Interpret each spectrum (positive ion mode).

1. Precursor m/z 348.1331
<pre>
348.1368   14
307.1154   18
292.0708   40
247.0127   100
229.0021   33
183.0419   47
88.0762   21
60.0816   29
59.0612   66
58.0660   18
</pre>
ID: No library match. Formula: undetermined. Losses from the precursor: C4H8 to 292.0708. Fragments with one fitting formula: 88.0762 C4H10NO+. Observed at 1.7 min.

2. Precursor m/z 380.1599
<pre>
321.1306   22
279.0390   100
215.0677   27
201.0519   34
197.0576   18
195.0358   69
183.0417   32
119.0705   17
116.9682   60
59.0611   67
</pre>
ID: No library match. Formula: undetermined. Fragments with one fitting formula: 119.0705 C5H11O3+, 59.0611 C2H7N2+. Observed at 1.7 min.

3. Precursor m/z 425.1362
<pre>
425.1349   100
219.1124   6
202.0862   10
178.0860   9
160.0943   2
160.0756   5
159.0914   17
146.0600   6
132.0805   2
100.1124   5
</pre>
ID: The ion is C22H26KO6+. This ion alone may not settle the call. Observed at 1.9 min.

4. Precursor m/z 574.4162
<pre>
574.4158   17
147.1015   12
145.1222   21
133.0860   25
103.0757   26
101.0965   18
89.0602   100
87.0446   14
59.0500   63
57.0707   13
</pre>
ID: C27H60NO11+; most likely C27H56O11 as [M+NH4]+. No structure assigned. Likely class: Organooxygen compounds. Observed at 1.9 min.
Chance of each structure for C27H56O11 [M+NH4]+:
CCCCOCCOCCOCCOCCOCCOCCOCCOCCOCCOCCOC(C)C 0.21
CCCCOCCOCCOCCOCCOCCOCCOCCOCCOCCOCCOCCC 0.06
other 0.73
Peak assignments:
57.0707: C4H9+
59.0500: C3H7O+
87.0446: C4H7O2+
89.0602: C4H9O2+
101.0965: C6H13O+
103.0757: C5H11O2+
133.0860: C6H13O3+
145.1222: C8H17O2+
147.1015: C7H15O3+
574.4158: precursor

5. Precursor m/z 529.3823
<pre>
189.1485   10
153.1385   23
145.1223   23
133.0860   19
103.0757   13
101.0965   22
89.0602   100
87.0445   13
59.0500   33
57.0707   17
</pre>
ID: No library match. Formula: undetermined. Fragments with one fitting formula: 133.0860 C6H13O3+, 103.0757 C5H11O2+, 101.0965 C6H13O+, 89.0602 C4H9O2+, 87.0445 C4H7O2+. Possible markers: 133.0860 (polyethylene glycol unit), 89.0602 (polyethylene glycol unit). Observed at 2.1 min.

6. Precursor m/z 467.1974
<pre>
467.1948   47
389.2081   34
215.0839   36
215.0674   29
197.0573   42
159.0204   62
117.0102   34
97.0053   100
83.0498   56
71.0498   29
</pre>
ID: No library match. Formula: undetermined. Fragments with one fitting formula: 83.0498 C5H7O+, 71.0498 C4H7O+. Observed at 2.1 min.

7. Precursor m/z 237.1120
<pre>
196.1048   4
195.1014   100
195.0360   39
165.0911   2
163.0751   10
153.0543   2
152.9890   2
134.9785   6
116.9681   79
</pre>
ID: The ion is C13H17O4+. Some main peaks are unassigned, so the spectrum may be mixed. Observed at 2.4 min.

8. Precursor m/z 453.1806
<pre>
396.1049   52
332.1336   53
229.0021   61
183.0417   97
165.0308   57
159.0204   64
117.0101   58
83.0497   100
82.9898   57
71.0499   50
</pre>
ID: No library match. Formula: undetermined. Fragments with one fitting formula: 83.0497 C5H7O+, 71.0499 C4H7O+. Observed at 2.5 min.

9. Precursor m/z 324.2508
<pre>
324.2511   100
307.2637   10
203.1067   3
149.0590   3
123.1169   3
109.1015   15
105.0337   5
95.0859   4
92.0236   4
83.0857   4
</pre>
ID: C17H35NNaO3+; most likely C17H35NO3 as [M+Na]+. No structure assigned. This ion alone may not settle the call. Observed at 2.7 min.
Peak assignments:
83.0857: C6H11+
95.0859: C7H11+
109.1015: C8H13+
123.1169: C9H15+
324.2511: precursor

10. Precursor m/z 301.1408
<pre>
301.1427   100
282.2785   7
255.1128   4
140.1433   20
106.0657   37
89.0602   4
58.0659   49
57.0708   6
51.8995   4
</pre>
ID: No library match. Formula: undetermined. Fragments with one fitting formula: 140.1433 C9H18N+, 106.0657 C7H8N+, 89.0602 C4H9O2+. Observed at 3.0 min.

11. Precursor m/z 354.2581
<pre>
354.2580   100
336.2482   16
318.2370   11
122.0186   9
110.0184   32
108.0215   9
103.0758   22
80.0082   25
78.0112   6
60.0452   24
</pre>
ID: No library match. Formula: undetermined. Losses from the precursor: H2O to 336.2482, 2 H2O to 318.2370. Fragments with one fitting formula: 103.0758 C5H11O2+, 60.0452 C2H6NO+. Observed at 3.8 min.

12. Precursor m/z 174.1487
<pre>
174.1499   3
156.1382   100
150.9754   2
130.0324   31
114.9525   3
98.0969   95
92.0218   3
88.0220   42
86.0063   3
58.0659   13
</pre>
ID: The ion is C9H20NO2+. Observed at 3.8 min.
Chance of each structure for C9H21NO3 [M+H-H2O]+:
Triisopropanolamine, CC(O)CN(CC(C)O)CC(C)O 0.30
other 0.70
Peak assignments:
58.0659: C3H8N+
98.0969: C6H12N+
156.1382: C9H18NO+
174.1499: precursor

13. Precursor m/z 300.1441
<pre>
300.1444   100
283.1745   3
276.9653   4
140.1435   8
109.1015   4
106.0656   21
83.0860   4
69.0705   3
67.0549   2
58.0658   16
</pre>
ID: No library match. Candidate ion formulas, none certain: C14H22NO6+ (score 0.78, explains 71%). Under C14H22NO6+: peaks explained: 109.1015 C8H13+, 83.0860 C6H11+, 69.0705 C5H9+, 67.0549 C5H7+. Observed at 3.8 min.

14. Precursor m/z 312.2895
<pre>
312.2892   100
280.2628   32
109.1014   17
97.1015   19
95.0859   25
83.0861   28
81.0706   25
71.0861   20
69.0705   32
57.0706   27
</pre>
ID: The ion is C19H38NO2+. Observed at 4.3 min.
Peak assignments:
57.0706: C4H9+
69.0705: C5H9+
71.0861: C5H11+
81.0706: C6H9+
83.0861: C6H11+
95.0859: C7H11+
97.1015: C7H13+
109.1014: C8H13+
312.2892: precursor

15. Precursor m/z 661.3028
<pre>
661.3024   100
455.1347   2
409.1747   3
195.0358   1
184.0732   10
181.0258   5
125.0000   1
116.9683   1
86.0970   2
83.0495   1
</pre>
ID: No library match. Formula: undetermined. Fragments with one fitting formula: 86.0970 C5H12N+, 83.0495 C5H7O+. Observed at 4.4 min.

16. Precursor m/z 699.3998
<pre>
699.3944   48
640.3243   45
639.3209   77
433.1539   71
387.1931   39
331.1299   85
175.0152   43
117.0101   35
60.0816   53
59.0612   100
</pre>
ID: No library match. Formula: undetermined. Fragments with one fitting formula: 60.0816 C3H10N+. Observed at 4.4 min.

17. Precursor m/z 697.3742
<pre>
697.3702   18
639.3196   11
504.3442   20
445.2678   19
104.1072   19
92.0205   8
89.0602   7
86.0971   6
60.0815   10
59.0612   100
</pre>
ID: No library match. Formula: undetermined. Fragments with one fitting formula: 104.1072 C5H14NO+, 89.0602 C4H9O2+, 86.0971 C5H12N+, 60.0815 C3H10N+. Possible markers: 104.1072 (choline). Observed at 4.4 min.

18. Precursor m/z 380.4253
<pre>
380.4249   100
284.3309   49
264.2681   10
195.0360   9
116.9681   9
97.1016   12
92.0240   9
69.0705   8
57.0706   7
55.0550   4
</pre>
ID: The ion is C26H54N+. Observed at 6.2 min.

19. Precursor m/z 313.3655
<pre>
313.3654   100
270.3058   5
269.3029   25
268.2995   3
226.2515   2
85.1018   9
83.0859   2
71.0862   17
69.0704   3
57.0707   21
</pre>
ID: The ion is C21H46N+. The selected precursor is its M+1 isotope peak. Observed at 6.7 min.

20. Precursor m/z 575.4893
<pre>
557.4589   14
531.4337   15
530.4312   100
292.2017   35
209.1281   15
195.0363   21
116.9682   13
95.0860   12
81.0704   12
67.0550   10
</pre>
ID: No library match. Formula: undetermined. Fragments with one fitting formula: 95.0860 C7H11+, 81.0704 C6H9+, 67.0550 C5H7+. Observed at 6.8 min.

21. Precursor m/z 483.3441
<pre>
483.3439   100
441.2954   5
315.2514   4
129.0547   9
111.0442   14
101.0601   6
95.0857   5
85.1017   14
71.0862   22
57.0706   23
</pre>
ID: C29H48NaO4+; most likely C29H48O4 as [M+Na]+. No structure assigned. This ion alone may not settle the call. Observed at 7.1 min.
Peak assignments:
57.0706: C4H9+
71.0862: C5H11+
85.1017: C6H13+
95.0857: C7H11+
101.0601: C5H9O2+
111.0442: C6H7O2+
129.0547: C6H9O3+
483.3439: precursor

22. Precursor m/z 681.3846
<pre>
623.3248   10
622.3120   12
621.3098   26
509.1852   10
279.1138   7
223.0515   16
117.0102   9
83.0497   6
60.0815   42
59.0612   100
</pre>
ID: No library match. Formula: undetermined. Fragments with one fitting formula: 83.0497 C5H7O+, 60.0815 C3H10N+, 59.0612 C2H7N2+. Observed at 7.1 min.

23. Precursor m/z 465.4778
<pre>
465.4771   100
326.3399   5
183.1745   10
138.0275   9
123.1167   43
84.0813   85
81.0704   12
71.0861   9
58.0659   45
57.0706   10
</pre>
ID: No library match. Formula: undetermined. Fragments with one fitting formula: 123.1167 C9H15+, 84.0813 C5H10N+, 81.0704 C6H9+, 71.0861 C5H11+, 57.0706 C4H9+. Possible markers: 84.0813 (lysine or pipecolate immonium). Observed at 8.0 min.

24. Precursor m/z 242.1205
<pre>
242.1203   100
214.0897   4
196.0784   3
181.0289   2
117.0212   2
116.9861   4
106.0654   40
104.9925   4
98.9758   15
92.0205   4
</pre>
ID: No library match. Formula: undetermined. Fragments with one fitting formula: 106.0654 C7H8N+. Observed at 8.3 min.

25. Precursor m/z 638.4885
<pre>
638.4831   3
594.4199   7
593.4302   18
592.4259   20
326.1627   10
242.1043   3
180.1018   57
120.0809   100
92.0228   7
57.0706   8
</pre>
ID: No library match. Formula: undetermined. Fragments with one fitting formula: 120.0809 C8H10N+, 57.0706 C4H9+. Possible markers: 120.0809 (phenylalanine immonium). Observed at 9.2 min.

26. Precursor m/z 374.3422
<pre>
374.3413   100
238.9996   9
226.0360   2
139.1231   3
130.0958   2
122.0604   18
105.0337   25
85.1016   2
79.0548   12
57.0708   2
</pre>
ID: Likely N-octadecylbenzamide, CCCCCCCCCCCCCCCCCCNC(=O)c1ccccc1 or a close isomer (C25H43NO, [M+H]+). Likely class: Benzene and substituted derivatives. Observed at 9.4 min.
Chance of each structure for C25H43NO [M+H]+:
N-octadecylbenzamide, CCCCCCCCCCCCCCCCCCNC(=O)c1ccccc1 0.73
other 0.27
Peak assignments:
57.0708: C4H9+
79.0548: C6H7+
85.1016: C6H13+
105.0337: C7H5O+
122.0604: C7H8NO+
374.3413: precursor

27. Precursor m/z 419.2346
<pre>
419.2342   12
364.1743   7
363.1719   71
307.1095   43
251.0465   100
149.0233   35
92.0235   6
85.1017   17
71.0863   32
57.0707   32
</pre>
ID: C24H36O4P+; most likely C24H35O4P as [M+H]+. No structure assigned. Likely class: Organic phosphoric acids and derivatives. Observed at 10.0 min.
Chance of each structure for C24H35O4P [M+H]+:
CC(C)(C)c1ccc(OP(=O)(O)Oc2ccccc2C(C)(C)C)c(C(C)(C)C)c1 0.22
CC(C)(C)c1ccc(OP(=O)(O)Oc2ccc(C(C)(C)C)cc2C(C)(C)C)cc1 (in silico) 0.05
other 0.73
Peak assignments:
57.0707: C4H9+
71.0863: C5H11+
85.1017: C6H13+
307.1095: C16H20O4P+
363.1719: C20H28O4P+
419.2342: precursor

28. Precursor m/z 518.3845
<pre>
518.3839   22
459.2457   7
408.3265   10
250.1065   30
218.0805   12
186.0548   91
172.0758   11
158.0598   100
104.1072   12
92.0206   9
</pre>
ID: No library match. Formula: undetermined. Fragments with one fitting formula: 104.1072 C5H14NO+. Observed at 10.2 min.

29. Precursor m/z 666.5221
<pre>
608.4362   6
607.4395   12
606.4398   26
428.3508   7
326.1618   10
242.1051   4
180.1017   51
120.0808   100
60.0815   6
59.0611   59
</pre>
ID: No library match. Formula: undetermined. Fragments with one fitting formula: 120.0808 C8H10N+, 60.0815 C3H10N+, 59.0611 C2H7N2+. Possible markers: 120.0808 (phenylalanine immonium). Observed at 10.3 min.

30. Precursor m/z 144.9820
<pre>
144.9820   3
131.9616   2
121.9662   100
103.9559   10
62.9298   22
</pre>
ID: Reads as inorganic or metal-containing ion. Observed at 11.1 min.

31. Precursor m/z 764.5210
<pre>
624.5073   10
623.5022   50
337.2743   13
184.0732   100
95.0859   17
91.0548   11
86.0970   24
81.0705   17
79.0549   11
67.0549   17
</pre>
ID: Ion formula probably C43H75NO8P+. Likely class: Glycerophospholipids. Observed at 12.6 min.
Peak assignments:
67.0549: C5H7+
79.0549: C6H7+
81.0705: C6H9+
86.0970: C5H12N+
91.0548: C7H7+
95.0859: C7H11+
184.0732: C5H15NO4P+
337.2743: C21H37O3+

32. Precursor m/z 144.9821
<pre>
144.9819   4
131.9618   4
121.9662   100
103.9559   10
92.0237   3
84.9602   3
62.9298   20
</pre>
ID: Reads as inorganic or metal-containing ion. Observed at 13.2 min.

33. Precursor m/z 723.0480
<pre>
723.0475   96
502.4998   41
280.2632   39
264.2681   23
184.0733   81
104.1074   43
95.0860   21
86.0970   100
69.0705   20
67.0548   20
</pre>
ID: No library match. Formula: undetermined. Fragments with one fitting formula: 104.1074 C5H14NO+, 95.0860 C7H11+, 86.0970 C5H12N+, 69.0705 C5H9+, 67.0548 C5H7+. Possible markers: 104.1074 (choline). Observed at 13.4 min.

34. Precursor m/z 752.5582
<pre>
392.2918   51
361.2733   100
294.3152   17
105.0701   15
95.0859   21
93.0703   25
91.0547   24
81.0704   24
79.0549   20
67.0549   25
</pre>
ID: The ion is C43H79NO7P+. Likely class: Glycerophospholipids. Observed at 15.3 min.
Peak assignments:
67.0549: C5H7+
79.0549: C6H7+
81.0704: C6H9+
91.0547: C7H7+
93.0703: C7H9+
95.0859: C7H11+
105.0701: C8H9+
392.2918: C24H40O4+•

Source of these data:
Sample origin: Homo sapiens
Mass spectrometer: Q-Exactive MS
Study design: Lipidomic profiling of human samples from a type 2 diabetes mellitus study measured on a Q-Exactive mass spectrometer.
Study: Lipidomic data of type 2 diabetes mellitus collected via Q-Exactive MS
